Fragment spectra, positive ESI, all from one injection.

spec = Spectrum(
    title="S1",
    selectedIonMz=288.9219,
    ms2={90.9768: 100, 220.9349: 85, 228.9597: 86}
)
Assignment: Likely inorganic or metal-containing ion. This scan alone may not settle the call. Observed at 1.1 min. CE 23.

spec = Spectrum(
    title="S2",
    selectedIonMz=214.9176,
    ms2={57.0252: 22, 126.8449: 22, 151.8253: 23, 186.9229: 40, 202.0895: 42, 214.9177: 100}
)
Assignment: Tentative composition C5HClNaO4S+. This scan alone may not settle the call. Observed at 1.2 min. CE 23.

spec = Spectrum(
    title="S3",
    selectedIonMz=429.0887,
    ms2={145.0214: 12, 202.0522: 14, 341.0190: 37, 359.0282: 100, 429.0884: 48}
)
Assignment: Likely siloxane background ion. This scan alone may not settle the call. Observed at 1.2 min. CE 23.

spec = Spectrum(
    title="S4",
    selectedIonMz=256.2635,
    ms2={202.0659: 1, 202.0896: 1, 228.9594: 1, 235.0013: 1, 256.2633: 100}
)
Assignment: Tentative composition C16H34NO+. Observed at 1.2 min. CE 23.

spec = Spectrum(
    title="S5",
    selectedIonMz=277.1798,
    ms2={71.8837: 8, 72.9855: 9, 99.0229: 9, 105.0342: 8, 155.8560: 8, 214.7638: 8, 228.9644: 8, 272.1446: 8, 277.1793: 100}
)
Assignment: Tentative composition C17H25O3+. This scan alone may not settle the call. Observed at 1.2 min. CE 23.

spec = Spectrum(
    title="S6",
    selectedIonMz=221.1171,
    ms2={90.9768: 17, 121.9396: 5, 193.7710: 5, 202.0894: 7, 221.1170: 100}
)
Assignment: Tentative composition C13H17O3+. May be an in-source fragment. Observed at 1.2 min. CE 23.

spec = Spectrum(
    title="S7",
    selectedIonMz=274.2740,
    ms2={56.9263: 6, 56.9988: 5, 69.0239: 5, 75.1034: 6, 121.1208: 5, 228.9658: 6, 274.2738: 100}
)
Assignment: Tentative composition C16H36NO2+. Observed at 1.2 min. CE 23.

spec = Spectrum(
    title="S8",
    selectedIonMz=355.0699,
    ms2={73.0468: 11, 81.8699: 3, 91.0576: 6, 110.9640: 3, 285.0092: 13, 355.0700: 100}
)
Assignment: Likely siloxane background ion. This scan alone may not settle the call. Observed at 1.2 min. CE 23.

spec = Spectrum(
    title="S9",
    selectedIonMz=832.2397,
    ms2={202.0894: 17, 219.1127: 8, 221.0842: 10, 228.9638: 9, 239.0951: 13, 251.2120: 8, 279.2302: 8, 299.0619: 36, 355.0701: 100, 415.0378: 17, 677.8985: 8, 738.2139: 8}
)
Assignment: Likely siloxane background ion. This scan alone may not settle the call. Observed at 1.3 min. CE 23.

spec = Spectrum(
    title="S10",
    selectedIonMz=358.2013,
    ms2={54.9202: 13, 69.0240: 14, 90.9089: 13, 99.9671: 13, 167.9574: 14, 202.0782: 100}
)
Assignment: Composition C21H28NO4+; not identified further. This scan alone may not settle the call. Some main peaks are unassigned, so the spectrum may be mixed. Observed at 1.3 min. CE 23.

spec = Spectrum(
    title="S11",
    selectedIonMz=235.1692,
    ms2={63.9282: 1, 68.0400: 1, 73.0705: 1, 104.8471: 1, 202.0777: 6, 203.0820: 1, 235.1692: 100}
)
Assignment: Tentative composition C15H23O2+. This scan alone may not settle the call. Observed at 1.3 min. CE 23.

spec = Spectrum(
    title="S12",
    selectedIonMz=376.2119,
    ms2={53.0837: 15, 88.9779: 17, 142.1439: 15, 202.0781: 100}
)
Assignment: Tentative composition C21H30NO5+. This scan alone may not settle the call. Observed at 1.3 min. CE 23.
Assigned peaks: 202.0781: C16H10+•

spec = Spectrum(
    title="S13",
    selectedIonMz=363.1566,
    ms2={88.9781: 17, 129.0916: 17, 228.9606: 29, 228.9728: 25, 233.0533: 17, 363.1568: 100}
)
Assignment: Tentative composition C21H24NaO4+. Another ion of the same compound would help confirm this. Observed at 1.3 min. CE 23.

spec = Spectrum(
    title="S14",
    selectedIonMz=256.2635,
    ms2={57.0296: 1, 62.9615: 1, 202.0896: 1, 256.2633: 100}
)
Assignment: Tentative composition C16H34NO+. Another ion of the same compound would help confirm this. Observed at 1.4 min. CE 23.

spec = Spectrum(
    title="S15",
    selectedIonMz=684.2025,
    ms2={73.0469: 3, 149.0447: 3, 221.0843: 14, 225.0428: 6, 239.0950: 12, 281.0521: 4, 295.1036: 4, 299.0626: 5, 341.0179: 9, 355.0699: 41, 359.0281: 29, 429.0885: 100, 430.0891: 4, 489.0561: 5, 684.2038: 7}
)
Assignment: Likely siloxane background ion. Observed at 1.4 min. CE 23.

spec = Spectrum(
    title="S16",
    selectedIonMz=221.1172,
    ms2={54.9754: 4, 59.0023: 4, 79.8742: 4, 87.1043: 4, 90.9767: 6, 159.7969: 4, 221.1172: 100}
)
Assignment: Tentative composition C13H17O3+. May be an in-source fragment. Observed at 1.4 min. CE 23.

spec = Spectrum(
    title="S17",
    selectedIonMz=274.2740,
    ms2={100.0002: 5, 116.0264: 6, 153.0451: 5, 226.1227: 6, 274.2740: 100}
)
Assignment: Tentative composition C16H36NO2+. This scan alone may not settle the call. Observed at 1.4 min. CE 23.

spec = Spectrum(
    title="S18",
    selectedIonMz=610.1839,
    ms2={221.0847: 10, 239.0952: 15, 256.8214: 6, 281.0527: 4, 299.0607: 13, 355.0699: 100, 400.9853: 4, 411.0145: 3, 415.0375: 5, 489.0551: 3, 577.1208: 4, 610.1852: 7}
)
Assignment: Likely siloxane background ion. Observed at 1.4 min. CE 23.

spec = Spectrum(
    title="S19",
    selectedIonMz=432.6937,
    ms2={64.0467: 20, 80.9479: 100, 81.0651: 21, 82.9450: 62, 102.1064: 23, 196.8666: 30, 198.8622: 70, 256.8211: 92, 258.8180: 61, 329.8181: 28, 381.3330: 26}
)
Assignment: Likely inorganic or metal-containing ion. Observed at 1.4 min. CE 23.

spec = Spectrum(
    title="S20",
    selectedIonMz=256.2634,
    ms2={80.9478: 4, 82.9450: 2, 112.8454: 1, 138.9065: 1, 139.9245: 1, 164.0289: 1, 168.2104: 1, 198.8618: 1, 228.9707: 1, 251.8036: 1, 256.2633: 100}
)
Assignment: Composition C16H34NO+; not identified further. May be an in-source fragment. Observed at 1.5 min. CE 23.

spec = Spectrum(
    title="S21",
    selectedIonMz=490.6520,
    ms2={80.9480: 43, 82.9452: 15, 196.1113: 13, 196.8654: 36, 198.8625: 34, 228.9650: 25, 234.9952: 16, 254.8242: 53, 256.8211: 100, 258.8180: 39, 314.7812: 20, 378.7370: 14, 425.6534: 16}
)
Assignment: Likely inorganic or metal-containing ion. Observed at 1.5 min. CE 23.

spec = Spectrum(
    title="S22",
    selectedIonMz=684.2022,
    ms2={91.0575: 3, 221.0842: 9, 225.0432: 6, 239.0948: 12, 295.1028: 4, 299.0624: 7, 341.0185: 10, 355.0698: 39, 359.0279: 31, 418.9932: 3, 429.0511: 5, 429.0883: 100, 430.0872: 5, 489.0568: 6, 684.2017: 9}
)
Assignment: Likely siloxane background ion. Observed at 1.5 min. CE 23.

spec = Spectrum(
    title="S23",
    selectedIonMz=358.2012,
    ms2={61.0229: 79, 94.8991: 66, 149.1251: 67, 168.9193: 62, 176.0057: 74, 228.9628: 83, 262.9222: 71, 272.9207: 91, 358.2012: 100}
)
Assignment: Tentative composition C21H28NO4+. This scan alone may not settle the call. Observed at 1.6 min. CE 23.

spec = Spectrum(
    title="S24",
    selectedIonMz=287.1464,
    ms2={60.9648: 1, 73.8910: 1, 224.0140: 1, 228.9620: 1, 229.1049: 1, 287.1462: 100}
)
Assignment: Tentative composition C12H24NaO6+. Observed at 1.6 min. CE 23.

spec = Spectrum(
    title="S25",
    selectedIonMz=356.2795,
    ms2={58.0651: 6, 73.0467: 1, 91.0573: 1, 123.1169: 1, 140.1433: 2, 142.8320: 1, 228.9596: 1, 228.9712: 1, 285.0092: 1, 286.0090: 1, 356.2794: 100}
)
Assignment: Composition C20H38NO4+; not identified further. This scan alone may not settle the call. Observed at 1.6 min. CE 23.
Assigned peaks: 58.0651: C3H8N+; 123.1169: C9H15+; 140.1433: C9H18N+; 356.2794: C20H38NO4+ (precursor)

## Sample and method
Organism: Homo sapiens
Mass spectrometer: Thermo Orbitrap Exploris 240
Time: 48 hours post infection
Strain: HFF-hTERT fibroblasts
Material: cultured fibroblast cells
Treatment: HCMV infection (TB40/E-GFP)
This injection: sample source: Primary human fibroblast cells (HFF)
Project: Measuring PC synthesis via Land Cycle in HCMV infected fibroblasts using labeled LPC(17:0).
